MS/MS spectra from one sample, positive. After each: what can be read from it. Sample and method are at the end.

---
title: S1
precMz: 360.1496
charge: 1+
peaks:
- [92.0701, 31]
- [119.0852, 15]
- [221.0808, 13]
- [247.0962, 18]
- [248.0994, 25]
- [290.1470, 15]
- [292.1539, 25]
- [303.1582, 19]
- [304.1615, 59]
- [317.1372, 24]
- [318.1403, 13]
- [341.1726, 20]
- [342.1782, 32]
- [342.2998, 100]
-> Precursor loses C2H2O to 318.1403. Fragments with one fitting formula: 119.0852 C9H11+, 92.0701 C3H10NO2+. Eluted at 8.6 min.

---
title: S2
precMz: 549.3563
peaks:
- [133.1008, 26, "C10H13+"]
- [275.1273, 22, "C17H15N4+"]
- [277.1426, 43, "C17H17N4+"]
- [293.1379, 38, "C17H17N4O+"]
- [355.1897, 37, "C23H23N4+"]
- [357.1694, 100, "C22H21N4O+"]
- [393.2409, 15]
- [395.2209, 18, "C26H27N4+"]
- [407.2209, 34, "C27H27N4+"]
- [413.2312, 23, "C26H29N4O+"]
- [425.2311, 72, "C27H29N4O+"]
- [463.2823, 15, "C31H35N4+ (C5H10O lost)"]
- [481.2934, 51, "C31H37N4O+ (C5H8 lost)"]
- [549.3532, 41, "C36H45N4O+ precursor"]
-> Ion formula probably C36H45N4O+. This scan alone may not settle the call. Eluted at 8.7 min.

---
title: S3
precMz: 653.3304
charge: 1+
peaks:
- [239.0910, 12]
- [275.1270, 12]
- [277.1064, 22]
- [279.1222, 14]
- [287.1269, 16]
- [293.1377, 100]
- [294.1811, 13]
- [343.1901, 16]
- [359.1842, 70]
- [361.2004, 12]
- [513.2101, 28]
- [569.2778, 16]
- [585.2677, 19, "C28H42N4NaO6S+ (C5H8 lost)"]
- [653.3315, 10, "C33H50N4NaO6S+ precursor"]
-> Ion formula probably C33H50N4NaO6S+. This scan alone may not settle the call. Eluted at 8.7 min.
Candidates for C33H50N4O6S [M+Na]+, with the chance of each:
- Remikiren, CC(C)(C)S(=O)(=O)CC(Cc1ccccc1)C(=O)NC(Cc1cnc[nH]1)C(=O)NC(CC1CCCCC1)C(O)C(O)C1CC1 0.29
- none of these 0.71

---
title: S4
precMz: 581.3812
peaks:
- [289.1430, 29, "C17H21O4+"]
- [291.1585, 36, "C17H23O4+"]
- [305.1379, 25, "C17H21O5+"]
- [307.1536, 39, "C17H23O5+"]
- [355.1900, 42, "C22H27O4+"]
- [359.1854, 26, "C21H27O5+"]
- [373.2004, 35, "C22H29O5+"]
- [377.1939, 53, "C21H29O6+"]
- [389.1952, 100, "C22H29O6+"]
- [427.2469, 24, "C26H35O5+"]
- [439.2473, 24, "C27H35O5+"]
- [457.2584, 38, "C27H37O6+"]
- [513.3209, 42, "C31H45O6+ (C5H8 lost)"]
- [581.3846, 52, "C36H53O6+ precursor"]
-> Ion formula probably C36H53O6+. Eluted at 8.6 min.

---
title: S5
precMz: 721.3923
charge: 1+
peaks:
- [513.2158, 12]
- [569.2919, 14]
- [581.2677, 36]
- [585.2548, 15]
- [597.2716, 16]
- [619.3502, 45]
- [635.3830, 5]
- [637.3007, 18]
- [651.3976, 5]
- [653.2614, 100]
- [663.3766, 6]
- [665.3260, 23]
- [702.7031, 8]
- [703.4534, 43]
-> Ion formula probably C43H53N4O6+. This scan alone may not settle the call. Much of the strong signal is not assigned to this ion. Eluted at 8.6 min.

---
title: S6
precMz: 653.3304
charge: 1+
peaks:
- [359.1620, 16]
- [506.3265, 12]
- [513.2017, 40]
- [551.2995, 12]
- [567.3917, 9]
- [569.2781, 98]
- [583.3004, 7]
- [584.4514, 9]
- [585.3098, 100, "C31H45N4O5S+ (C2H5NaO lost)"]
- [597.2806, 53, "C30H44N3NaO6S+•"]
- [617.3891, 9]
- [625.4124, 12]
- [634.6295, 18]
- [635.4307, 76]
-> Ion formula probably C33H50N4NaO6S+. This scan alone may not settle the call. Eluted at 8.7 min.
Candidates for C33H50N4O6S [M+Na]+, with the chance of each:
- Remikiren, CC(C)(C)S(=O)(=O)CC(Cc1ccccc1)C(=O)NC(Cc1cnc[nH]1)C(=O)NC(CC1CCCCC1)C(O)C(O)C1CC1 0.29
- none of these 0.71

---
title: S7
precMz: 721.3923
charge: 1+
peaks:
- [137.1322, 16, "C10H17+"]
- [221.0802, 24, "C12H13O4+"]
- [275.1272, 18]
- [277.1064, 36]
- [277.1424, 14, "C16H21O4+"]
- [279.1222, 19]
- [287.1271, 38]
- [293.1378, 100]
- [343.1896, 49]
- [359.1845, 55]
- [501.2105, 22, "C28H29N4O5+"]
- [513.2107, 51, "C29H29N4O5+"]
- [569.2724, 30, "C33H37N4O5+"]
- [585.2677, 20, "C33H37N4O6+"]
-> Ion formula probably C43H53N4O6+. This scan alone may not settle the call. Eluted at 8.6 min.

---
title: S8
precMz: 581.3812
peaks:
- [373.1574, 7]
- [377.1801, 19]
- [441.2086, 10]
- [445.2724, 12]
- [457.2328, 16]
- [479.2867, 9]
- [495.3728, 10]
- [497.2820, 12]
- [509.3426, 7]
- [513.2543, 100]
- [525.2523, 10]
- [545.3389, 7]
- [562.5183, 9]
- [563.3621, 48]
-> Ion formula probably C36H53O6+. This scan alone may not settle the call. Much of the strong signal is not assigned to this ion. Eluted at 8.6 min.

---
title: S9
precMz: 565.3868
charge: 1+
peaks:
- [235.0958, 45, "C13H15O4+"]
- [283.1320, 24, "C18H19O3+"]
- [289.1425, 96, "C17H21O4+"]
- [291.1581, 57, "C17H23O4+"]
- [301.1426, 20, "C18H21O4+"]
- [307.1530, 99, "C17H23O5+"]
- [339.1942, 40, "C22H27O3+"]
- [355.1895, 100, "C22H27O4+"]
- [357.2050, 57, "C22H29O4+"]
- [373.1997, 68, "C22H29O5+"]
- [411.2519, 27, "C26H35O4+"]
- [423.2518, 29, "C27H35O4+"]
- [441.2622, 23, "C27H37O5+"]
- [497.3253, 23, "C31H45O5+ (C5H8 lost)"]
-> Ion formula probably C36H53O5+. Class: Prenol lipids. Eluted at 8.7 min.

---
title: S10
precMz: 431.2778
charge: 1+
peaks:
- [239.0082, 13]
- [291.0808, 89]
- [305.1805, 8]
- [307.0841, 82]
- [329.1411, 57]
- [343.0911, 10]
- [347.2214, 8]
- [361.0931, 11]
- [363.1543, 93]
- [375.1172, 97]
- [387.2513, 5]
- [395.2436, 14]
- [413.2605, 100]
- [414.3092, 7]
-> The ion is C26H39O5+. This scan alone may not settle the call. Much of the strong signal is not assigned to this ion. Eluted at 8.6 min.

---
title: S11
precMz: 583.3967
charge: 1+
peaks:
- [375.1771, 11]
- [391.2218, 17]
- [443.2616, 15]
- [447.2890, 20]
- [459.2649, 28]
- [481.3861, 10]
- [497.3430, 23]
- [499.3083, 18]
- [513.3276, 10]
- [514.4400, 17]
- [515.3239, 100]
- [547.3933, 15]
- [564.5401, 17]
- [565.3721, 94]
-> The ion is C36H55O6+. This scan alone may not settle the call. Much of the strong signal is not assigned to this ion. Eluted at 8.7 min.

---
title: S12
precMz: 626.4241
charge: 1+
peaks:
- [397.2594, 12]
- [411.2523, 8]
- [591.4387, 4]
- [608.5626, 13]
- [609.3951, 100, "C34H57O9+ (NH3 lost)"]
-> Likely formula C34H56O9 ([M+NH4]+, ion C34H60NO9+). Class: Macrolides and analogues. This scan alone may not settle the call. Eluted at 8.6 min.
Candidates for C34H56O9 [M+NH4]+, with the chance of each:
- CCC1CC2CCC(O2)C(C)C(=O)OC(C(C)C)CC2CCC(O2)C(C)C(=O)OC(CC)CC2CCC(O2)C(C)C(=O)O1 (in silico) 0.07
- CCC1CC2CCC(O2)C(CC)C(=O)OC(CC)CC2CCC(O2)C(C)C(=O)OC(CC)CC2CCC(O2)C(C)C(=O)O1 (in silico) 0.03
- none of these 0.90

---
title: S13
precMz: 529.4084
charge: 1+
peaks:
- [95.0850, 32, "C7H11+"]
- [97.1006, 22, "C7H13+"]
- [109.1008, 28, "C8H13+"]
- [123.1165, 21, "C9H15+"]
- [135.1165, 23, "C10H15+"]
- [317.3194, 25, "C23H41+"]
- [335.3300, 44, "C23H43O+"]
- [345.3145, 37]
- [363.3247, 100, "C24H43O2+"]
- [381.3355, 49, "C24H45O3+"]
- [399.3457, 29, "C24H47O4+"]
- [437.3617, 69, "C27H49O4+ (C3H8O3 lost)"]
- [455.3722, 96, "C27H51O5+ (C3H6O2 lost)"]
- [529.4099, 48, "C30H57O7+ precursor"]
-> Ion formula probably C30H57O7+. Eluted at 8.7 min.

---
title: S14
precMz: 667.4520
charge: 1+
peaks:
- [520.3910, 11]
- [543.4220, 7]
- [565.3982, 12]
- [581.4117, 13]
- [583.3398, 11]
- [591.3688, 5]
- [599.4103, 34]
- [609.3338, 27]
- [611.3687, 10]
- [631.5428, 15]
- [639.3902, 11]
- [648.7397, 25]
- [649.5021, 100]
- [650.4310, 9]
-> Ion formula probably C36H63N2O9+. This ion alone may not settle the call. Much of the strong signal is not assigned to this ion. Eluted at 8.7 min.

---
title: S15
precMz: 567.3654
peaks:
- [135.1164, 20, "C10H15+"]
- [275.1267, 23, "C16H19O4+"]
- [293.1373, 62, "C16H21O5+"]
- [355.1895, 29, "C22H27O4+"]
- [363.1780, 36, "C20H27O6+"]
- [373.1997, 26, "C22H29O5+"]
- [375.1787, 100, "C21H27O6+"]
- [413.2297, 30, "C25H33O5+"]
- [443.2384, 30]
- [481.2901, 25]
- [495.3088, 22, "C31H43O5+ (C4H8O lost)"]
- [499.2979, 31]
- [549.2774, 21]
- [567.3729, 50, "C35H51O6+ precursor"]
-> Likely formula C35H50O6 ([M+H]+, ion C35H51O6+). Eluted at 8.7 min.

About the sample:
Source given for the study: soil microbial community
MS platform: LTQ Orbitrap Velos Pro
Preparation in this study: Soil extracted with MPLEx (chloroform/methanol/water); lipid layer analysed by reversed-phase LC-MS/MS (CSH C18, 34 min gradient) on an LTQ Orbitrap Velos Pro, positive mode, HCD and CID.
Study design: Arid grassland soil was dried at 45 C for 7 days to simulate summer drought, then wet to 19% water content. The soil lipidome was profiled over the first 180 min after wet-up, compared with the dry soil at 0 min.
Run details: treatment: rewetting with water to 19% gravimetric water; material: arid grassland soil; time: 90 min after wet-up; method: LC-MS/MS positive mode, reversed-phase lipidomics
Study: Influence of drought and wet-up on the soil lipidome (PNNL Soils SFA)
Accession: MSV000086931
